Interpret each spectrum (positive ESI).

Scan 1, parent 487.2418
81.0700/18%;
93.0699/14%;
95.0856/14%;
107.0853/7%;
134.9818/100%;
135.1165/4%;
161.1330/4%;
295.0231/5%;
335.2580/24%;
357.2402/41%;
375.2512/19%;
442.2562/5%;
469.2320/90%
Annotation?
Ion formula probably C22H41NaO8P+. Retention time: 4.5 min.
Peak assignments: 81.0700: C6H9+; 93.0699: C7H9+; 95.0856: C7H11+; 107.0853: C8H11+; 134.9818: CH5NaO4P+; 135.1165: C10H15+; 161.1330: C12H17+; 335.2580: C21H35O3+; 375.2512: C21H36NaO4+; 469.2320: C22H39NaO7P+

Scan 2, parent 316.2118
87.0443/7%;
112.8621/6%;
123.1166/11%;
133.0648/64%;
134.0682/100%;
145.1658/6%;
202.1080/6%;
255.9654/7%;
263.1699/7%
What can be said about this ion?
Fragments with one fitting formula: 123.1166 C9H15+, 87.0443 C4H7O2+. No confident formula. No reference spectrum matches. Retention time: 4.6 min.

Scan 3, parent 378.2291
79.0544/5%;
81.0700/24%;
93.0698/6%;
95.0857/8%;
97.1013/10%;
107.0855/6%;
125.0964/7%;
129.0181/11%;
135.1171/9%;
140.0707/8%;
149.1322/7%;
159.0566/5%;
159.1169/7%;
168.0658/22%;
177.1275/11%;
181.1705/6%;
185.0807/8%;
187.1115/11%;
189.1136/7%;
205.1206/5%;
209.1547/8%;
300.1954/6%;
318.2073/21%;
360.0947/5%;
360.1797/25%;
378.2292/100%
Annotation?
Mass differences fit C2H4O2 to 318.2073. Fragments with one fitting formula: 168.0658 C8H10NO3+, 159.1169 C12H15+, 149.1322 C11H17+, 140.0707 C7H10NO2+, 135.1171 C10H15+, 125.0964 C8H13O+, 107.0855 C8H11+, 97.1013 C7H13+, 95.0857 C7H11+, 93.0698 C7H9+, 81.0700 C6H9+, 79.0544 C6H7+. No confident formula. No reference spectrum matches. Retention time: 4.7 min.

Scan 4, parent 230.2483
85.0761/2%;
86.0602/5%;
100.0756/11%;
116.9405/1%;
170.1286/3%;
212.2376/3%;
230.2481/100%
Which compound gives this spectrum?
Ion formula probably C14H32NO+. Retention time: 4.7 min.

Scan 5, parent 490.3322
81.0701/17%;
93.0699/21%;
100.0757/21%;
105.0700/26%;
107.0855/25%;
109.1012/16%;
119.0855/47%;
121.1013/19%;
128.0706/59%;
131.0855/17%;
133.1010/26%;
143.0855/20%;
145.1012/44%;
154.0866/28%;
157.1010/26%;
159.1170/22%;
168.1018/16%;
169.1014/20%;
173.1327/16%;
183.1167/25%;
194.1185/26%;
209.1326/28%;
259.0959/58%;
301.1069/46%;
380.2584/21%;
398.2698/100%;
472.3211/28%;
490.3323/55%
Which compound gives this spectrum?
Mass differences fit H2O to 472.3211. Fragments with one fitting formula: 173.1327 C13H17+, 169.1014 C13H13+, 159.1170 C12H15+, 157.1010 C12H13+, 154.0866 C8H12NO2+, 145.1012 C11H13+, 143.0855 C11H11+, 133.1010 C10H13+, 131.0855 C10H11+, 128.0706 C6H10NO2+, 121.1013 C9H13+, 119.0855 C9H11+, 109.1012 C8H13+, 107.0855 C8H11+, 105.0700 C8H9+, 100.0757 C5H10NO+, 93.0699 C7H9+, 81.0701 C6H9+. No confident formula. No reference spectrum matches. Retention time: 4.7 min.

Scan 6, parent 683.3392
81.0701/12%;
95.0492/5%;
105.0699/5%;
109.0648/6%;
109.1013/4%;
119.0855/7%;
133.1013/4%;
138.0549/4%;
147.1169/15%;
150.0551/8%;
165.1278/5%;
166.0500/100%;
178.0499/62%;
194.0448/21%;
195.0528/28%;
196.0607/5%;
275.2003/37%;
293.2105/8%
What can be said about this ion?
Fragments with one fitting formula: 147.1169 C11H15+, 119.0855 C9H11+, 109.0648 C7H9O+, 95.0492 C6H7O+, 81.0701 C6H9+. Formula candidates: C33H51N2O13+ 0.13. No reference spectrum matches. Retention time: 4.8 min.

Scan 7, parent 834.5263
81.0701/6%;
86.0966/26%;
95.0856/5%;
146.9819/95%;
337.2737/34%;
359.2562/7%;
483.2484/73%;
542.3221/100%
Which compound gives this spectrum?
Ion formula probably C44H78NNaO10P+. This ion alone may not settle the call. Retention time: 5.0 min.
Peak assignments: 81.0701: C6H9+; 86.0966: C5H12N+; 95.0856: C7H11+; 146.9819: C2H5NaO4P+; 337.2737: C21H37O3+; 359.2562: C21H36NaO3+

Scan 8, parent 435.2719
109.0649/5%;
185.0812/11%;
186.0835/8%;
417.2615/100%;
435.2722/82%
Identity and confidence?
Ion formula probably C23H40NaO6+. Retention time: 5.1 min.
Peak assignments: 109.0649: C7H9O+; 185.0812: C9H13O4+; 417.2615: C23H38NaO5+; 435.2722: precursor

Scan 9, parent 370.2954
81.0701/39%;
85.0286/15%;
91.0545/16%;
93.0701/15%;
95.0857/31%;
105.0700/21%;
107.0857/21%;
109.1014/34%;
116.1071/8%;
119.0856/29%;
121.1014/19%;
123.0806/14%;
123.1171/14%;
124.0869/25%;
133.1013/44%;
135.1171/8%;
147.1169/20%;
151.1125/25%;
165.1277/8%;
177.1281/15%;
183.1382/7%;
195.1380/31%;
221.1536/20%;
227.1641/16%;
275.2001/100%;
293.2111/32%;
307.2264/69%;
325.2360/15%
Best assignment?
Likely formula C21H36O4 ([M+NH4]+, ion C21H40NO4+). Retention time: 5.2 min.
Peak assignments: 81.0701: C6H9+; 85.0286: C4H5O2+; 91.0545: C7H7+; 93.0701: C7H9+; 95.0857: C7H11+; 105.0700: C8H9+; 107.0857: C8H11+; 109.1014: C8H13+; 119.0856: C9H11+; 121.1014: C9H13+; 123.0806: C8H11O+; 123.1171: C9H15+; 133.1013: C10H13+; 135.1171: C10H15+; 147.1169: C11H15+; 151.1125: C10H15O+; 165.1277: C11H17O+; 177.1281: C12H17O+; 183.1382: C11H19O2+; 195.1380: C12H19O2+; 227.1641: C13H23O3+; 275.2001: C18H27O2+; 293.2111: C18H29O3+; 307.2264: C19H31O3+; 325.2360: C19H33O4+

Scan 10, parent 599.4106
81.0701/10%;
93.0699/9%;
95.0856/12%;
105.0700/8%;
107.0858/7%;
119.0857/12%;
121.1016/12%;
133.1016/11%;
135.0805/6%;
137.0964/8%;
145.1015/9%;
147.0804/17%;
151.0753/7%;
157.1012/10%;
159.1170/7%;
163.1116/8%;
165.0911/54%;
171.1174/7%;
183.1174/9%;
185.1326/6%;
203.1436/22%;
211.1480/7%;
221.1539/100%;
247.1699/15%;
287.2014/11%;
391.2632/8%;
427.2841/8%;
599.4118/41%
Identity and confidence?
Ion formula probably C40H55O4+. Retention time: 5.2 min.
Peak assignments: 81.0701: C6H9+; 93.0699: C7H9+; 95.0856: C7H11+; 105.0700: C8H9+; 107.0858: C8H11+; 119.0857: C9H11+; 121.1016: C9H13+; 133.1016: C10H13+; 135.0805: C9H11O+; 137.0964: C9H13O+; 145.1015: C11H13+; 147.0804: C10H11O+; 151.0753: C9H11O2+; 157.1012: C12H13+; 159.1170: C12H15+; 163.1116: C11H15O+; 165.0911: C10H13O2+; 171.1174: C13H15+; 183.1174: C14H15+; 185.1326: C14H17+; 203.1436: C14H19O+; 211.1480: C16H19+; 221.1539: C14H21O2+; 247.1699: C16H23O2+; 287.2014: C19H27O2+; 391.2632: C27H35O2+; 427.2841: C27H39O4+; 599.4118: precursor

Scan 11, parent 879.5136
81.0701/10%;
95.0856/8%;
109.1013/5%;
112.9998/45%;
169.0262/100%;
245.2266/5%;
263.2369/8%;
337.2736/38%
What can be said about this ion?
Fragments with one fitting formula: 95.0856 C7H11+, 81.0701 C6H9+. No confident formula. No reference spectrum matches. Retention time: 5.3 min.

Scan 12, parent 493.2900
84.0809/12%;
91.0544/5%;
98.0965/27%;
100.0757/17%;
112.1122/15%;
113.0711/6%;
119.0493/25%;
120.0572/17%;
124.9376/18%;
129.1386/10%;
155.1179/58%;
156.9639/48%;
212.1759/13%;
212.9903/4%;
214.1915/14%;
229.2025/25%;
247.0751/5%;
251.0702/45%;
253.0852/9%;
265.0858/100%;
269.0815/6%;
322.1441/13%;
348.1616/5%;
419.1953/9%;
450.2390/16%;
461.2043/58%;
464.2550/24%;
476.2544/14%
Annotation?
Fragments with one fitting formula: 155.1179 C8H15N2O+, 129.1386 C7H17N2+, 113.0711 C5H9N2O+, 112.1122 C7H14N+, 100.0757 C5H10NO+, 98.0965 C6H12N+, 84.0809 C5H10N+. No confident formula. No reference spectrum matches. Retention time: 5.3 min.

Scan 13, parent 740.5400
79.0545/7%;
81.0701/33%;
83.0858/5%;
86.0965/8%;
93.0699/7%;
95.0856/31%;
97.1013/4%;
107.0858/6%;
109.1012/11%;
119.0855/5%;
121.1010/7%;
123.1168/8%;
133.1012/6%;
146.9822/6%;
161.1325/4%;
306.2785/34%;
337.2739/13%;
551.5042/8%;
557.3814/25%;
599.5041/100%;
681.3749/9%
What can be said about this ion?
Fragments with one fitting formula: 133.1012 C10H13+, 123.1168 C9H15+, 121.1010 C9H13+, 119.0855 C9H11+, 109.1012 C8H13+, 107.0858 C8H11+, 95.0856 C7H11+, 93.0699 C7H9+, 86.0965 C5H12N+, 81.0701 C6H9+, 79.0545 C6H7+. No confident formula. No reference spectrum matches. Retention time: 5.3 min.

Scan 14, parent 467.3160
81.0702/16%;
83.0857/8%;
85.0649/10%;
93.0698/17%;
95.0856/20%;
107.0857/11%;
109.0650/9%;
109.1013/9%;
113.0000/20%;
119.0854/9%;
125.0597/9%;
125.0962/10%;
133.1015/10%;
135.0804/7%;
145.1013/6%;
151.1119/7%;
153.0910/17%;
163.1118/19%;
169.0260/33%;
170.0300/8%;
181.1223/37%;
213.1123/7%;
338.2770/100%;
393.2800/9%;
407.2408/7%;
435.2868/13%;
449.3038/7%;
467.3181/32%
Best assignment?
Fragments with one fitting formula: 163.1118 C11H15O+, 151.1119 C10H15O+, 145.1013 C11H13+, 135.0804 C9H11O+, 133.1015 C10H13+, 125.0962 C8H13O+, 125.0597 C7H9O2+, 119.0854 C9H11+, 109.1013 C8H13+, 109.0650 C7H9O+, 107.0857 C8H11+, 95.0856 C7H11+, 93.0698 C7H9+, 85.0649 C5H9O+, 83.0857 C6H11+, 81.0702 C6H9+. No confident formula. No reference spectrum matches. Retention time: 5.4 min.

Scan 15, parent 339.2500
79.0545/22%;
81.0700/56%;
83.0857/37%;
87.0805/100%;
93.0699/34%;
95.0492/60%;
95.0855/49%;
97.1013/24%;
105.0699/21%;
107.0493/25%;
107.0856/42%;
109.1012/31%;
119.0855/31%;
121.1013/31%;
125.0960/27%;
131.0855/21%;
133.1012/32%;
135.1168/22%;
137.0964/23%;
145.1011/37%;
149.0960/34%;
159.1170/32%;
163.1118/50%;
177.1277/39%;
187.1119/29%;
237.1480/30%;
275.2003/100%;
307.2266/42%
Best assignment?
Fragments with one fitting formula: 137.0964 C9H13O+, 135.1168 C10H15+, 133.1012 C10H13+, 131.0855 C10H11+, 121.1013 C9H13+, 119.0855 C9H11+, 109.1012 C8H13+, 107.0856 C8H11+, 107.0493 C7H7O+, 105.0699 C8H9+, 97.1013 C7H13+, 95.0855 C7H11+, 95.0492 C6H7O+, 93.0699 C7H9+, 87.0805 C5H11O+, 83.0857 C6H11+, 81.0700 C6H9+, 79.0545 C6H7+. No confident formula. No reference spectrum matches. Retention time: 5.4 min.

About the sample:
Species: Zea mays, Bacillus subtilis
Instrument: Q-Exactive
Preparation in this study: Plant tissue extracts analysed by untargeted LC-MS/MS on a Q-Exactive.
Time: time point T4
Material: sprout
Study: Corn Time Laps II
Tags: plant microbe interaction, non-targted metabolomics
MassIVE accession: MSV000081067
